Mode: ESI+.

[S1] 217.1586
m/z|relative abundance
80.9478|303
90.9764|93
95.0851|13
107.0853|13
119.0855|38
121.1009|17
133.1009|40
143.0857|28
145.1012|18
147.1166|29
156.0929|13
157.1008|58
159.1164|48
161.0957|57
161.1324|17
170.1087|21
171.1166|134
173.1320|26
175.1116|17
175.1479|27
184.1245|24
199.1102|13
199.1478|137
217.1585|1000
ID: Composition C15H21O+; not identified further. Eluted at 10.6 min.
Annotated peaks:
- 217.1585 = C15H21O+ (precursor)
- 199.1478 = C15H19+
- 175.1479 = C13H19+
- 175.1116 = C12H15O+
- 173.1320 = C13H17+
- 171.1166 = C13H15+
- 161.1324 = C12H17+
- 161.0957 = C11H13O+
- 159.1164 = C12H15+
- 157.1008 = C12H13+
- 147.1166 = C11H15+
- 143.0857 = C11H11+
- 119.0855 = C9H11+
- 107.0853 = C8H11+
- 95.0851 = C7H11+

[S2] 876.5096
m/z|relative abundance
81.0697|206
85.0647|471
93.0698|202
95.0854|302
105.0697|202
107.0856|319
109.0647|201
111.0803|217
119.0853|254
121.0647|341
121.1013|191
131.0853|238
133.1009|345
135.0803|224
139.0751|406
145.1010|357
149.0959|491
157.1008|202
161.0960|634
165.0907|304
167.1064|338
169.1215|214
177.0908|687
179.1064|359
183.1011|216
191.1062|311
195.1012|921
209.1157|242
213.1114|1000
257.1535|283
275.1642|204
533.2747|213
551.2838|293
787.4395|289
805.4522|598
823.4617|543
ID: [M+NH4]+ of C47H70O14; a weak lead is CC1=CC(C)CC2(C)CCC(O2)C23CCC(C)(CC(O2)C2OC(C)(CC2=O)C2OC4(CCCC(O4)C(C)C(=O)OC4CC(C5(O)OCCC(C)C5O)OC4C=C1)CCC2O)O3 or something close to it. Eluted at 10.6 min.
Annotated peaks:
- 823.4617 = C47H67O12+
- 805.4522 = C47H65O11+
- 787.4395 = C47H63O10+
- 551.2838 = C29H43O10+
- 533.2747 = C29H41O9+
- 275.1642 = C17H23O3+
- 257.1535 = C17H21O2+
- 213.1114 = C11H17O4+
- 195.1012 = C11H15O3+
- 191.1062 = C12H15O2+
- 183.1011 = C10H15O3+
- 179.1064 = C11H15O2+
- 177.0908 = C11H13O2+
- 169.1215 = C10H17O2+
- 167.1064 = C10H15O2+
- 165.0907 = C10H13O2+
- 161.0960 = C11H13O+
- 157.1008 = C12H13+
- 149.0959 = C10H13O+
- 139.0751 = C8H11O2+
- 135.0803 = C9H11O+
- 131.0853 = C10H11+
- 121.0647 = C8H9O+
- 119.0853 = C9H11+
- 111.0803 = C7H11O+
- 109.0647 = C7H9O+
- 107.0856 = C8H11+
- 105.0697 = C8H9+
- 95.0854 = C7H11+
- 93.0698 = C7H9+
- 85.0647 = C5H9O+
- 81.0697 = C6H9+

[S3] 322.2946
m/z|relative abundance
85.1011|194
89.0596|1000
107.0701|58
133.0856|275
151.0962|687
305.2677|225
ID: [M+NH4]+ of C17H36O4; a weak lead is 2-[2-(2-undecoxyethoxy)ethoxy]ethanol, CCCCCCCCCCCOCCOCCOCCO or something close to it. Class: Organooxygen compounds. Eluted at 10.6 min.
Ranked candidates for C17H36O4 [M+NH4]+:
- 2-[2-(2-undecoxyethoxy)ethoxy]ethanol, CCCCCCCCCCCOCCOCCOCCO, p=0.69
- 2-[2-[2-(9-methyldecoxy)ethoxy]ethoxy]ethanol, CC(C)CCCCCCCCOCCOCCOCCO, p=0.07
- none of these, p=0.24
Annotated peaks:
- 305.2677 = C17H37O4+
- 151.0962 = C6H15O4+
- 107.0701 = C4H11O3+
- 85.1011 = C6H13+

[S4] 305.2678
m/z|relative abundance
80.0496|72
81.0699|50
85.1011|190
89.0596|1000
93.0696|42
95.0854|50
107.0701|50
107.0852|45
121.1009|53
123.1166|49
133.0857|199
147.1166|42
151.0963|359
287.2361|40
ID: [M+H]+ of C17H36O4; a weak lead is 2-[2-(2-undecoxyethoxy)ethoxy]ethanol, CCCCCCCCCCCOCCOCCOCCO or something close to it. Class: Organooxygen compounds. Eluted at 10.6 min.
Ranked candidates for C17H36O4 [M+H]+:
- 2-[2-(2-undecoxyethoxy)ethoxy]ethanol, CCCCCCCCCCCOCCOCCOCCO, p=0.68
- 2-[2-[2-(8-methyldecoxy)ethoxy]ethoxy]ethanol, CCC(C)CCCCCCCOCCOCCOCCO, p=0.03
- none of these, p=0.29
Annotated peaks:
- 151.0963 = C6H15O4+
- 147.1166 = C11H15+
- 123.1166 = C9H15+
- 107.0852 = C8H11+
- 107.0701 = C4H11O3+
- 95.0854 = C7H11+
- 93.0696 = C7H9+
- 85.1011 = C6H13+
- 81.0699 = C6H9+

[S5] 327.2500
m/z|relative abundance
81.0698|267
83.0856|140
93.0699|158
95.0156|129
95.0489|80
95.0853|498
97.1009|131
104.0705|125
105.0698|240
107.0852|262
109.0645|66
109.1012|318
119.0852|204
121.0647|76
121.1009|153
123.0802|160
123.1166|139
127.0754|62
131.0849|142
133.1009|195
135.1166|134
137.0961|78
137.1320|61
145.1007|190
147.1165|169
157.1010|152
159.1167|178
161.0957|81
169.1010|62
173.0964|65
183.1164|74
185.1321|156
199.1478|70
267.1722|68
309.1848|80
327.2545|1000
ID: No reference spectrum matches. No confident formula. By mass alone: 127.0754 C7H11O2+, 123.1166 C9H15+, 123.0802 C8H11O+, 121.0647 C8H9O+, 119.0852 C9H11+, 109.1012 C8H13+, 109.0645 C7H9O+, 107.0852 C8H11+, 105.0698 C8H9+, 104.0705 C4H10NO2+, 97.1009 C7H13+, 95.0853 C7H11+, 95.0489 C6H7O+, 93.0699 C7H9+, 83.0856 C6H11+, 81.0698 C6H9+. Eluted at 10.7 min.

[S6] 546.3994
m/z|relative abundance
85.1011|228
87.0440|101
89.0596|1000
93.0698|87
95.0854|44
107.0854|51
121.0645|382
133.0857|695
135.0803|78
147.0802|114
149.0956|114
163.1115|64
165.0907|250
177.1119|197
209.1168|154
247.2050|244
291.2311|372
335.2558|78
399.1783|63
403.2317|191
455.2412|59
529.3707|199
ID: [M+NH4]+ of C29H52O8; a weak lead is CCCCCCCCCc1ccc(OCCOCCOCCOCCOCCOCCOCCO)cc1 or something close to it. Class: Benzene and substituted derivatives. Eluted at 10.7 min.
Ranked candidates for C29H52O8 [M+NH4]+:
- CCCCCCCCCc1ccc(OCCOCCOCCOCCOCCOCCOCCO)cc1, p=0.22
- CCCCCCC(C)(C)c1ccc(OCCOCCOCCOCCOCCOCCOCCO)cc1, p=0.18
- none of these, p=0.60
Annotated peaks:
- 403.2317 = C20H35O8+
- 291.2311 = C19H31O2+
- 247.2050 = C17H27O+
- 209.1168 = C12H17O3+
- 165.0907 = C10H13O2+
- 163.1115 = C11H15O+
- 149.0956 = C10H13O+
- 147.0802 = C10H11O+
- 135.0803 = C9H11O+
- 121.0645 = C8H9O+
- 107.0854 = C8H11+
- 95.0854 = C7H11+
- 93.0698 = C7H9+
- 87.0440 = C4H7O2+
- 85.1011 = C6H13+

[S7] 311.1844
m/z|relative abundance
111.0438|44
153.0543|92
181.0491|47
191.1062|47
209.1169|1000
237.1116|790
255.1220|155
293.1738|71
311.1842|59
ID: Ion formula probably C17H27O5+. Eluted at 10.7 min.
Annotated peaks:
- 311.1842 = C17H27O5+ (precursor)
- 293.1738 = C17H25O4+
- 255.1220 = C13H19O5+
- 237.1116 = C13H17O4+
- 209.1169 = C12H17O3+
- 191.1062 = C12H15O2+
- 181.0491 = C9H9O4+
- 153.0543 = C8H9O3+
- 111.0438 = C6H7O2+

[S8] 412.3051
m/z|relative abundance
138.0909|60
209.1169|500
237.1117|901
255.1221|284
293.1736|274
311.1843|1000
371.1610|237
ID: Likely formula C23H38O5 ([M+NH4]+, ion C23H42NO5+). Eluted at 10.7 min.
Annotated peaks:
- 311.1843 = C17H27O5+
- 255.1221 = C13H19O5+
- 209.1169 = C12H17O3+

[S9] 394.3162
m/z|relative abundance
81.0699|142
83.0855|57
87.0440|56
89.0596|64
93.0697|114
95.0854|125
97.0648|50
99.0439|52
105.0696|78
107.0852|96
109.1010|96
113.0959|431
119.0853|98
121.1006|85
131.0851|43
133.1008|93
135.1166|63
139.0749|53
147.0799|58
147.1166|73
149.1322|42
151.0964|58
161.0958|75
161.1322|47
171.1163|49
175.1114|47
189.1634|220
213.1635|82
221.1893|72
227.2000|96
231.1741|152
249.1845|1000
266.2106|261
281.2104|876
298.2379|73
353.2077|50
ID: Likely formula C20H40O6 ([M+NH4]+, ion C20H44NO6+). A better scan would help confirm this. Eluted at 10.7 min.
Ranked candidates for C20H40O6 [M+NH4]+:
- 2-[2-[2-(2-hydroxyethoxy)ethoxy]ethoxy]ethyl dodecanoate, CCCCCCCCCCCC(=O)OCCOCCOCCOCCO, p=0.22
- none of these, p=0.78
Annotated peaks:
- 298.2379 = C17H32NO3+
- 281.2104 = C17H29O3+
- 213.1635 = C16H21+
- 189.1634 = C14H21+
- 175.1114 = C12H15O+
- 171.1163 = C13H15+
- 161.1322 = C12H17+
- 161.0958 = C11H13O+
- 151.0964 = C6H15O4+
- 149.1322 = C11H17+
- 147.1166 = C11H15+
- 147.0799 = C10H11O+
- 139.0749 = C8H11O2+
- 135.1166 = C10H15+
- 131.0851 = C10H11+
- 119.0853 = C9H11+
- 113.0959 = C7H13O+
- 109.1010 = C8H13+
- 107.0852 = C8H11+
- 105.0696 = C8H9+
- 99.0439 = C5H7O2+
- 97.0648 = C6H9O+
- 95.0854 = C7H11+
- 93.0697 = C7H9+
- 89.0596 = C4H9O2+
- 87.0440 = C4H7O2+
- 83.0855 = C6H11+
- 81.0699 = C6H9+

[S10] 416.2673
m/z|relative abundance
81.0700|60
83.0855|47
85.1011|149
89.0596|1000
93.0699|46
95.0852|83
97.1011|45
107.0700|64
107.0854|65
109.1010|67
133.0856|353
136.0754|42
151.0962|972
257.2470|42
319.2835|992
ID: [M+NH4]+ of C18H38O7S; a weak lead is 2-[2-(2-dodecoxyethoxy)ethoxy]ethyl hydrogen sulfate, CCCCCCCCCCCCOCCOCCOCCOS(=O)(=O)O or something close to it. Class: Organic sulfuric acids and derivatives. Eluted at 10.8 min.
Ranked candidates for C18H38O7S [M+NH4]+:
- 2-[2-(2-dodecoxyethoxy)ethoxy]ethyl hydrogen sulfate, CCCCCCCCCCCCOCCOCCOCCOS(=O)(=O)O, p=0.68
- none of these, p=0.32
Annotated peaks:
- 319.2835 = C18H39O4+
- 257.2470 = C16H33O2+
- 151.0962 = C6H15O4+
- 109.1010 = C8H13+
- 107.0854 = C8H11+
- 107.0700 = C4H11O3+
- 97.1011 = C7H13+
- 95.0852 = C7H11+
- 93.0699 = C7H9+
- 89.0596 = C4H9O2+
- 85.1011 = C6H13+
- 83.0855 = C6H11+
- 81.0700 = C6H9+

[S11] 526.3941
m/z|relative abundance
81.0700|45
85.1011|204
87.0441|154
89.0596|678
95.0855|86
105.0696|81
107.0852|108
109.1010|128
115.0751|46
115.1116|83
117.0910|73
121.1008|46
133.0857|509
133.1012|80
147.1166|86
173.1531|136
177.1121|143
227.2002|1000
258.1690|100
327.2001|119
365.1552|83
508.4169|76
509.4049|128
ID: [M+NH4]+ of C26H52O9; a weak lead is CCCCCCCCCCCC(=O)OCCOCCOCCOCCOCCOCCOCCO or something close to it. Eluted at 10.8 min.
Ranked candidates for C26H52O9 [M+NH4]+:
- CCCCCCCCCCCC(=O)OCCOCCOCCOCCOCCOCCOCCO, p=0.61
- none of these, p=0.39
Annotated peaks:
- 327.2001 = C14H31O8+
- 258.1690 = C13H24NO4+
- 227.2002 = C14H27O2+
- 177.1121 = C8H17O4+
- 173.1531 = C10H21O2+
- 147.1166 = C11H15+
- 117.0910 = C6H13O2+
- 115.1116 = C7H15O+
- 115.0751 = C6H11O2+
- 109.1010 = C8H13+
- 107.0852 = C8H11+
- 105.0696 = C8H9+
- 95.0855 = C7H11+
- 89.0596 = C4H9O2+
- 87.0441 = C4H7O2+
- 85.1011 = C6H13+
- 81.0700 = C6H9+

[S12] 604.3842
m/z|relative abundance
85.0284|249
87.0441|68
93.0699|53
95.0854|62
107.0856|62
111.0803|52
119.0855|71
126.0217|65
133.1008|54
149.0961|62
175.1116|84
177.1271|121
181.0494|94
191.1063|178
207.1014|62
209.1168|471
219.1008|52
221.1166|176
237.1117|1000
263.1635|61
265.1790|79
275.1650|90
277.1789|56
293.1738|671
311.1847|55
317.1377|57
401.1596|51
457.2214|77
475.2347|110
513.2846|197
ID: Likely formula C34H50O8 ([M+NH4]+, ion C34H54NO8+). Eluted at 10.8 min.
Annotated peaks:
- 317.1377 = C18H21O5+
- 311.1847 = C17H27O5+
- 293.1738 = C17H25O4+
- 277.1789 = C17H25O3+
- 265.1790 = C16H25O3+
- 263.1635 = C16H23O3+
- 237.1117 = C13H17O4+
- 221.1166 = C13H17O3+
- 219.1008 = C13H15O3+
- 209.1168 = C12H17O3+
- 207.1014 = C12H15O3+
- 191.1063 = C12H15O2+
- 181.0494 = C9H9O4+
- 177.1271 = C12H17O+
- 175.1116 = C12H15O+
- 149.0961 = C10H13O+
- 119.0855 = C9H11+
- 111.0803 = C7H11O+
- 107.0856 = C8H11+
- 95.0854 = C7H11+
- 93.0699 = C7H9+
- 87.0441 = C4H7O2+
- 85.0284 = C4H5O2+

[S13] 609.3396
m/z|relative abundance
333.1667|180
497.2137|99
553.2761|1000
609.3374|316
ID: Ion formula probably C34H50NaO8+. Eluted at 10.8 min.
Annotated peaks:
- 609.3374 = C34H50NaO8+ (precursor)
- 553.2761 = C30H42NaO8+
- 497.2137 = C26H34NaO8+
- 333.1667 = C17H26NaO5+

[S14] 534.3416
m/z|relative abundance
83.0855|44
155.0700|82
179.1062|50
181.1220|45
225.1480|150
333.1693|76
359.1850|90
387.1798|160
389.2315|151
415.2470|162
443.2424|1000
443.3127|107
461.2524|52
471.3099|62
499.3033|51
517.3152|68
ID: Likely formula C30H44O7 ([M+NH4]+, ion C30H48NO7+). Some main peaks are unassigned, so the spectrum may be mixed. Eluted at 10.8 min.

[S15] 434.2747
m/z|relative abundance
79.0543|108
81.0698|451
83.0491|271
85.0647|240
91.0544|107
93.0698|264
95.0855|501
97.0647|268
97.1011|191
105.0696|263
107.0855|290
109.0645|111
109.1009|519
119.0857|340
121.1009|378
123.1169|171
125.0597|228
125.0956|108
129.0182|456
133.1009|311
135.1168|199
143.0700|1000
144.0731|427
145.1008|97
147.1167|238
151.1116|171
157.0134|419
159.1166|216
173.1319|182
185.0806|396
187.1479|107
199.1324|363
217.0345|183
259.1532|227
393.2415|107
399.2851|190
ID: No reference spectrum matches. Candidate ion formulas, none certain: C21H40NO8+, score 0.80. Top candidate: [M+NH4]+ of C21H36O8. If C21H40NO8+: main product ions: 259.1532 C13H23O5+, 217.0345 C8H9O7+, 199.1324 C11H19O3+, 187.1479 C14H19+, 185.0806 C9H13O4+, 173.1319 C13H17+, 159.1166 C12H15+, 157.0134 C6H5O5+, 151.1116 C10H15O+, 147.1167 C11H15+, 143.0700 C7H11O3+, 135.1168 C10H15+, 129.0182 C5H5O4+, 125.0956 C8H13O+, 125.0597 C7H9O2+, 123.1169 C9H15+, 119.0857 C9H11+, 109.1009 C8H13+, 109.0645 C7H9O+, 107.0855 C8H11+, 105.0696 C8H9+, 97.1011 C7H13+, 97.0647 C6H9O+, 95.0855 C7H11+, 93.0698 C7H9+, 91.0544 C7H7+, 85.0647 C5H9O+, 83.0491 C5H7O+, 81.0698 C6H9+, 79.0543 C6H7+. Eluted at 10.8 min.

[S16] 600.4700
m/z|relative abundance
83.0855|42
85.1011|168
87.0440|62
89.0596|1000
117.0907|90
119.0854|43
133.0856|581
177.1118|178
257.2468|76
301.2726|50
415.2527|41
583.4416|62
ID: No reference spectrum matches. No confident formula. By mass alone: 117.0907 C6H13O2+, 89.0596 C4H9O2+, 87.0440 C4H7O2+, 85.1011 C6H13+. Eluted at 10.8 min.
